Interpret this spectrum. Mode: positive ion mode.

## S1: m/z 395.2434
strong: 395.241 [precursor]
medium: 119.086 [C9H11+], 377.230 [C20H34NaO5+ (loss of H2O)]
weak: 81.071 [C6H9+], 91.055 [C7H7+], 93.071 [C7H9+], 95.087 [C7H11+], 105.071, 107.086 [C8H11+], 109.102 [C8H13+], 131.087, 133.066, 133.103, 135.082, 135.118, 145.103, 166.160, 171.119, 173.134, 239.129 [C13H19O4+], 268.195, 268.229, 293.139, 304.268, 345.204, 359.223, 377.186, 378.234
-> Ion formula probably C20H36NaO6+. This scan alone may not settle the call. (p = 0.61). tR 4.8 min.

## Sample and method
Species: Zea mays
MS platform: Q-Exactive
Preparation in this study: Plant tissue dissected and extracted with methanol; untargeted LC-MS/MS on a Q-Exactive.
Material: corn plant tissue
Treatment: untreated control
Extract: methanol
Study: Corn-Bacillus Interaction V
Accession: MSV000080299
